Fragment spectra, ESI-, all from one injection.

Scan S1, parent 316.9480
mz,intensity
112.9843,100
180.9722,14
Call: Reads as salt cluster ion (C5HO6F6Na2-). Eluted at 38.4 min. Collision energy 21.5.

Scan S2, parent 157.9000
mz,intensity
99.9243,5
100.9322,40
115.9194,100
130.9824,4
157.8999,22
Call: Likely inorganic or metal-containing ion. Eluted at 38.4 min. Collision energy 21.5.

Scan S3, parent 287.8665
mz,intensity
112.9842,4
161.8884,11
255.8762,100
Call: Likely inorganic or metal-containing ion. This scan alone may not settle the call. Eluted at 38.3 min. Collision energy 21.5.

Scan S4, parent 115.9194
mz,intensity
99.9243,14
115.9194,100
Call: Likely inorganic or metal-containing ion. This scan alone may not settle the call. Eluted at 38.4 min. Collision energy 21.5.

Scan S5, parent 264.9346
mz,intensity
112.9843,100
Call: Reads as salt cluster ion (C4H4O8Na2K-). This scan alone may not settle the call. Eluted at 38.4 min. Collision energy 21.5.

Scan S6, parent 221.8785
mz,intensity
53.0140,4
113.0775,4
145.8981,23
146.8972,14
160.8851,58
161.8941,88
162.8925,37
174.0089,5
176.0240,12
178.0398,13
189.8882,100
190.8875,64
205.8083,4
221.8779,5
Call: Likely inorganic or metal-containing ion. Eluted at 38.5 min. Collision energy 21.5.

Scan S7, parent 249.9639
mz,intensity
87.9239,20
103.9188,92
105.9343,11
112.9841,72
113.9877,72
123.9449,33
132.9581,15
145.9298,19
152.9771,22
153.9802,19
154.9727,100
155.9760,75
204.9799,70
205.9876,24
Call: Likely inorganic or metal-containing ion. The spectrum may be mixed. Eluted at 38.4 min. Collision energy 21.5.

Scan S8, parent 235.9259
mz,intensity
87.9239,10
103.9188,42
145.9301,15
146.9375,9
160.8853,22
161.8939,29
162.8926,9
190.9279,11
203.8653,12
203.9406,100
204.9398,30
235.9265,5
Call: Likely inorganic or metal-containing ion. Eluted at 38.3 min. Collision energy 21.5.

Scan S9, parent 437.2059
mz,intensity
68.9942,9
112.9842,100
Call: Best ion formula, uncertain: C23H30N2NaO5-. This ion alone may not settle the call. Eluted at 38.4 min. Collision energy 21.5.

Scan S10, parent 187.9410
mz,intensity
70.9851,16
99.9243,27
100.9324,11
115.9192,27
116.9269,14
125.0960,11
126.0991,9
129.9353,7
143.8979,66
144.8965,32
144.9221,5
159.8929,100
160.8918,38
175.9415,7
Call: Likely inorganic or metal-containing ion. The spectrum may be mixed. Eluted at 38.3 min. Collision energy 21.5.

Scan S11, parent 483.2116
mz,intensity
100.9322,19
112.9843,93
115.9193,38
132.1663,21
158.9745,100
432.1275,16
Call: Best ion formula, uncertain: C24H30F3N2O5-. This ion alone may not settle the call. Eluted at 38.3 min. Collision energy 21.5.

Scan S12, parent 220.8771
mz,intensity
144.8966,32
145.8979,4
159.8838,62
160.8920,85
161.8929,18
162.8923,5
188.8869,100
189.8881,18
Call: Likely inorganic or metal-containing ion. Eluted at 38.4 min. Collision energy 21.5.

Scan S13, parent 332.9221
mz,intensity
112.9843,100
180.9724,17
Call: Likely inorganic or metal-containing ion. Eluted at 38.4 min. Collision energy 21.5.

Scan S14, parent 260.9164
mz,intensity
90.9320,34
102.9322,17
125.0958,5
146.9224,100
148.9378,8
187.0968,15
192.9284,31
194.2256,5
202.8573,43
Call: Likely inorganic or metal-containing ion. Eluted at 38.4 min. Collision energy 21.5.

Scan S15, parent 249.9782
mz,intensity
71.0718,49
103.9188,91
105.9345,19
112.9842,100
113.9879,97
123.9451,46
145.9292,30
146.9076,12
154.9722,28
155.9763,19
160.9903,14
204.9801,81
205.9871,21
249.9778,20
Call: Likely inorganic or metal-containing ion. Eluted at 38.4 min. Collision energy 21.5.

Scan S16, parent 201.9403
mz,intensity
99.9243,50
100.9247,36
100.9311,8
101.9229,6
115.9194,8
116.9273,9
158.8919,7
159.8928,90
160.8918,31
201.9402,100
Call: Likely inorganic or metal-containing ion. Eluted at 38.5 min. Collision energy 21.5.

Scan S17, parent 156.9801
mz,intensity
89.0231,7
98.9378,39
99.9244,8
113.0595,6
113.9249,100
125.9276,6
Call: Likely inorganic or metal-containing ion. The spectrum may be mixed. Eluted at 38.4 min. Collision energy 21.5.

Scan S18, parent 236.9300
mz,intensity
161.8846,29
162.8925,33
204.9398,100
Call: Likely inorganic or metal-containing ion. Eluted at 38.3 min. Collision energy 21.5.

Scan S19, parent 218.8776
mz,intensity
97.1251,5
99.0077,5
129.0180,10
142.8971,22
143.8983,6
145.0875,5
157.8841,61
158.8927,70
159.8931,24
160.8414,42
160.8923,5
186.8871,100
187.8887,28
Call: Likely inorganic or metal-containing ion. Eluted at 38.3 min. Collision energy 21.5.

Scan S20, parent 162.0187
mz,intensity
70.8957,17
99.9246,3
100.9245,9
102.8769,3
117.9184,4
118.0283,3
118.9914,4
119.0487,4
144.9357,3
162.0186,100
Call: Likely inorganic or metal-containing ion. The spectrum may be mixed. Eluted at 38.4 min. Collision energy 21.5.

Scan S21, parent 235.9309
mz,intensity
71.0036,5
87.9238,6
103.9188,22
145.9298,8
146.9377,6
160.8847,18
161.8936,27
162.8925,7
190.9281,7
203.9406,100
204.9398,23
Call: Likely inorganic or metal-containing ion. The spectrum may be mixed. Eluted at 38.4 min. Collision energy 21.5.

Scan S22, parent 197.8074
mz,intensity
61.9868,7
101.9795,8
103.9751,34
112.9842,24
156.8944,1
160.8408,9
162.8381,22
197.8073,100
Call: Likely inorganic or metal-containing ion. Eluted at 38.3 min. Collision energy 21.5.

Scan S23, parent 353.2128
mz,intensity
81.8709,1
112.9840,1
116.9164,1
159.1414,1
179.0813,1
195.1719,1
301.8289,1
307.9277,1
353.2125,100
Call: Best ion formula, uncertain: C23H29O3-. This scan alone may not settle the call. Eluted at 38.3 min. Collision energy 21.5.

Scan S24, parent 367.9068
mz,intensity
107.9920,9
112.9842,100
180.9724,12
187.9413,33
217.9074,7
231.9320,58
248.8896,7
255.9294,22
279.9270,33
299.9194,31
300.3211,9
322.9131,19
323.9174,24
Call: Likely inorganic or metal-containing ion. Eluted at 38.3 min. Collision energy 21.5.

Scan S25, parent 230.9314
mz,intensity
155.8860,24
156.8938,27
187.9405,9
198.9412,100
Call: Likely inorganic or metal-containing ion. Eluted at 38.4 min. Collision energy 21.5.

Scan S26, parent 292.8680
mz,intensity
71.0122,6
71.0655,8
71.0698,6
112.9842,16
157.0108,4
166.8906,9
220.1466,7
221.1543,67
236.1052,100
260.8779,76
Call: Likely inorganic or metal-containing ion. This scan alone may not settle the call. The spectrum may be mixed. Eluted at 38.3 min. Collision energy 21.5.

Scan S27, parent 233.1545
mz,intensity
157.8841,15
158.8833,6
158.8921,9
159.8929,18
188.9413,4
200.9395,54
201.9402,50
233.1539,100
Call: Likely inorganic or metal-containing ion. The spectrum may be mixed. Eluted at 38.4 min. Collision energy 21.5.

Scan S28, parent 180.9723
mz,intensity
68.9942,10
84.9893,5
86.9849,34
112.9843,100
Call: Likely inorganic or metal-containing ion. Eluted at 38.3 min. Collision energy 21.5.

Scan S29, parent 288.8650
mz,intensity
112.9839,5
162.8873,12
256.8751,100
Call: Likely inorganic or metal-containing ion. This scan alone may not settle the call. Eluted at 38.3 min. Collision energy 21.5.

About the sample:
Sample origin: Solanum lycopersicum
Acquired on: Thermo Q Exactive Plus Orbitrap
Sample metadata: extract: isopropanol/chloroform/methanol lipid extraction; treatment: hypoxia (48 h waterlogging); material: roots; strain: Moneymaker; method: C30 reversed phase, negative mode
Dataset: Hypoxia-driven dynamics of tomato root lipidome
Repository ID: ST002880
